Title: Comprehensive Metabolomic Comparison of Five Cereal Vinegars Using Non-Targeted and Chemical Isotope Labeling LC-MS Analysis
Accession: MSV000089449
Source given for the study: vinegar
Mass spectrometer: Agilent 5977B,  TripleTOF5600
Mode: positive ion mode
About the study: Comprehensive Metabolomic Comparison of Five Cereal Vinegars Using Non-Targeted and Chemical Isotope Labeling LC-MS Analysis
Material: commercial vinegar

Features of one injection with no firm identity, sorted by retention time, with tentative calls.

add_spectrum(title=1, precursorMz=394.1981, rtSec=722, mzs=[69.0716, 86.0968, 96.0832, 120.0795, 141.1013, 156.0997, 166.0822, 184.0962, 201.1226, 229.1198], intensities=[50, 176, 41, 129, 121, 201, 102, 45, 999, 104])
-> Fragment formulas: 229.1198 C10H17N2O4+, 201.1226 C9H17N2O3+, 184.0962 C9H14NO3+, 166.0822 C4H12N3O4+, 141.1013 C7H13N2O+, 86.0968 C5H12N+. Tentatively Asp-Ile-Phe, CCC(C)C(NC(=O)C(N)CC(=O)O)C(=O)NC(Cc1ccccc1)C(=O)O or a related isomer (C19H27N3O6, [M+H]+). Class: Polypeptides. Confidence 0.53.
Candidates for C19H27N3O6 [M+H]+, with the chance of each: 32% Asp-Ile-Phe, CCC(C)C(NC(=O)C(N)CC(=O)O)C(=O)NC(Cc1ccccc1)C(=O)O | 7% Asp-Leu-Phe, CC(C)CC(NC(=O)C(N)CC(=O)O)C(=O)NC(Cc1ccccc1)C(=O)O | 61% not listed

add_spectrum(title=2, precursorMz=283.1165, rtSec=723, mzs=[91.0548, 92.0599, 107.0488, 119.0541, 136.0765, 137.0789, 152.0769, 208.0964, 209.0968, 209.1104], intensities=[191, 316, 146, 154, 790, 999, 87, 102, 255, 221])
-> Fragments with one fitting formula: 136.0765 C8H10NO+, 91.0548 C7H7+.

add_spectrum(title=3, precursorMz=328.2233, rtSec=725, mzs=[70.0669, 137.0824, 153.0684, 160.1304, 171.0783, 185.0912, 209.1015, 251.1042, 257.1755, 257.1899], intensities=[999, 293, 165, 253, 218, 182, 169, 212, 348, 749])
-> Fragments: 257.1755 C14H25O4+, 185.0912 C8H13N2O3+. Ion C16H30N3O4+, likely [M+H]+ of C16H29N3O4; structure open.

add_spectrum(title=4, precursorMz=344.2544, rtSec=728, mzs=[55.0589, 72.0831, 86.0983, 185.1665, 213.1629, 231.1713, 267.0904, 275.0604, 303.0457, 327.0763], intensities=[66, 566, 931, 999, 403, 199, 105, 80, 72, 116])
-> Best ion formula, uncertain: C17H34N3O4+. The call may need more than this one scan. Some main peaks are unassigned, so the spectrum may be mixed.

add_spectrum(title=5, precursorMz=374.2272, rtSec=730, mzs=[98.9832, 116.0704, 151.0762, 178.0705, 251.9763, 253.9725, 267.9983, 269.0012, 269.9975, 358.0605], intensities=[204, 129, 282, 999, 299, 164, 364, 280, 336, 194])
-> Fragments with one fitting formula: 116.0704 C5H10NO2+.

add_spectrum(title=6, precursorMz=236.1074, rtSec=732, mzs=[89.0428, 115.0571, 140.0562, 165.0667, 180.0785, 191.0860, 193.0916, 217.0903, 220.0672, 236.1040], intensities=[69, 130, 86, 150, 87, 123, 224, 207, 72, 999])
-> Precursor loses CH3NO to 191.0860.

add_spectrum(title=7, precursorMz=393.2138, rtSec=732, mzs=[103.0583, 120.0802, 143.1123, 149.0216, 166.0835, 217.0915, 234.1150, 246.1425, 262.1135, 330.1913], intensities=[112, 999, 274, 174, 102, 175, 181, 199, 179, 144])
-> Ion C19H29N4O5+, likely [M+H]+ of C19H28N4O5; structure open. Class: Polypeptides. A better scan would help confirm this. Confidence 0.89.
Candidates for C19H28N4O5 [M+H]+, with the chance of each: 10% Phe-Asn-Ile, CCC(C)C(NC(=O)C(CC(N)=O)NC(=O)C(N)Cc1ccccc1)C(=O)O | 4% Phe-Asn-Leu, CC(C)CC(NC(=O)C(CC(N)=O)NC(=O)C(N)Cc1ccccc1)C(=O)O | 86% not listed

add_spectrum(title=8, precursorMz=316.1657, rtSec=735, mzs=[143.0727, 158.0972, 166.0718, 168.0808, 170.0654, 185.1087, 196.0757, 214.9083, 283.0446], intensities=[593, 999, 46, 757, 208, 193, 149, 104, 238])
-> Peaks explained: 196.0757 C13H10NO+, 185.1087 C12H13N2+, 168.0808 C12H10N+, 158.0972 C11H12N+. Ion C17H22N3O3+, likely [M+H]+ of C17H21N3O3; structure open. Confidence 0.88.
Candidates for C17H21N3O3 [M+H]+, with the chance of each: 8% COC(=O)C(C)NC(=O)C1Cc2c([nH]c3ccccc23)C(C)N1 (in silico) | 4% COC(=O)C1Cc2c([nH]c3ccccc23)C(C)N1C(=O)C(C)N | 88% not listed
